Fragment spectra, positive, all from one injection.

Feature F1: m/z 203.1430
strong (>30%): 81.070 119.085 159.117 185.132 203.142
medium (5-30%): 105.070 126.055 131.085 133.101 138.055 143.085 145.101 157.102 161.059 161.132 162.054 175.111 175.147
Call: Precursor loses H2O to 185.132, C2H4 to 175.111, C2H2O to 161.132, C2H6O to 157.102. By mass alone: 161.132 C12H17+, 159.117 C12H15+, 157.102 C12H13+, 145.101 C11H13+, 143.085 C11H11+, 133.101 C10H13+, 131.085 C10H11+, 119.085 C9H11+, 105.070 C8H9+, 81.070 C6H9+. RT 2.8 min.

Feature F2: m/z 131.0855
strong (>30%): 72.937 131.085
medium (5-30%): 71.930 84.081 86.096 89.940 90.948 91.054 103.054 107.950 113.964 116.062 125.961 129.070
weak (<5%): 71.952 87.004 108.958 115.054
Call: Precursor loses C2H4 to 103.054. By mass alone: 129.070 C10H9+, 115.054 C9H7+, 103.054 C8H7+, 91.054 C7H7+. Possible markers: 91.054 (benzyl or tropylium). RT 2.8 min.

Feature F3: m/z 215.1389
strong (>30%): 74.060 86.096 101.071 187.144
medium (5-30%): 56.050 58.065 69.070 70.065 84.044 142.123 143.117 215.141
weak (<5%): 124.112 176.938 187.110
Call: C10H19N2O3+; most likely C10H18N2O3 as [M+H]+. No structure assigned. Estimated probability 0.76. RT 2.9 min.
Candidates, with the chance of each: Thr-Ile, CCC(C)C(NC(=O)C(N)C(C)O)C(=O)O as [M+H-H2O]+, p=0.13; CC(C)CC1NC(=O)C(C(C)O)NC1=O as [M+H]+, p=0.09; 3-butan-2-yl-6-(1-hydroxyethyl)piperazine-2,5-dione, CCC(C)C1NC(=O)C(C(C)O)NC1=O as [M+H]+ (in silico), p=0.07; not listed, p=0.71
Peak assignments: 56.050 = C3H6N+; 58.065 = C3H8N+; 69.070 = C5H9+; 70.065 = C4H8N+; 74.060 = C3H8NO+; 84.044 = C4H6NO+; 86.096 = C5H12N+; 101.071 = C4H9N2O+; 142.123 = C8H16NO+ (loss of C2H3NO2); 143.117 = C7H15N2O+ (loss of C3H4O2); 187.144 = C9H19N2O2+ (loss of CO); 215.141 = precursor

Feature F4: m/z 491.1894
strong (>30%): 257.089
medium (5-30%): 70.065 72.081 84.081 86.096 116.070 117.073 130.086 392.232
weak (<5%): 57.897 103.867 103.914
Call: Ion formula probably C24H28N4NaO6+. Estimated probability 0.66. RT 2.9 min.
Peak assignments: 70.065 = C4H8N+; 72.081 = C4H10N+; 84.081 = C5H10N+; 86.096 = C5H12N+; 116.070 = C5H10NO2+; 130.086 = C6H12NO2+

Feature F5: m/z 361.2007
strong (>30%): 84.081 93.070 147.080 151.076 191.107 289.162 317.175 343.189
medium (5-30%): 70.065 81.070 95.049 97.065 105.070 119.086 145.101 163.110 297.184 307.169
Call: Precursor loses H2O to 343.189, 3 H2O to 307.169, CH2O2 + H2O to 297.184. By mass alone: 151.076 C9H11O2+, 145.101 C11H13+, 119.086 C9H11+, 105.070 C8H9+, 97.065 C6H9O+, 95.049 C6H7O+, 93.070 C7H9+, 84.081 C5H10N+, 81.070 C6H9+, 70.065 C4H8N+. Possible markers: 84.081 (lysine or pipecolate immonium), 70.065 (proline immonium). RT 3.0 min.

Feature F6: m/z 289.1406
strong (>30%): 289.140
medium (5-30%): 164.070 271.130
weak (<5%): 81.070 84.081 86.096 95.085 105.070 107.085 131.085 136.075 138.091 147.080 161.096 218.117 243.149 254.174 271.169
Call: Precursor loses H2O to 271.130. By mass alone: 138.091 C8H12NO+, 136.075 C8H10NO+, 131.085 C10H11+, 107.085 C8H11+, 105.070 C8H9+, 95.085 C7H11+, 86.096 C5H12N+, 84.081 C5H10N+, 81.070 C6H9+. Possible markers: 86.096 (leucine or isoleucine immonium), 84.081 (lysine or pipecolate immonium). RT 3.0 min.

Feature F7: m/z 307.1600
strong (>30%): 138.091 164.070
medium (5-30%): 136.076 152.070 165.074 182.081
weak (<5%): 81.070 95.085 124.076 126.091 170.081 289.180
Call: By mass alone: 138.091 C8H12NO+, 136.076 C8H10NO+. Candidate ion formulas, none certain: C11H23N4O6+ (91% of fragment height). RT 3.0 min.

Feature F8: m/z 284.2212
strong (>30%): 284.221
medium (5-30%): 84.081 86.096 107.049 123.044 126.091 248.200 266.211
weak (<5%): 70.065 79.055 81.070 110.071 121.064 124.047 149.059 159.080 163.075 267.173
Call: C16H30NO3+; most likely C16H29NO3 as [M+H]+. No structure assigned. Estimated probability 0.71. RT 3.1 min.
Peak assignments: 70.065 = C4H8N+; 79.055 = C6H7+; 81.070 = C6H9+; 84.081 = C5H10N+; 86.096 = C5H12N+; 107.049 = C7H7O+; 121.064 = C8H9O+; 123.044 = C7H7O2+; 126.091 = C7H12NO+; 149.059 = C9H9O2+; 248.200 = C16H26NO+ (loss of 2 H2O); 266.211 = C16H28NO2+ (loss of H2O); 284.221 = precursor

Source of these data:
Species: Mus musculus
Mass spectrometer: Q Exactive
Run details: material: stool; latitude and longitude as deposited: 42.06 N, 87.67 W; treatment: BBS (control); strain: C57BL/6N; method: C18 reverse phase, positive mode, Q Exactive; sleep: sleep deprivation; time: surgery; extract: methanol-water (1:1)
Data set: ONR Primary - Stool
Repository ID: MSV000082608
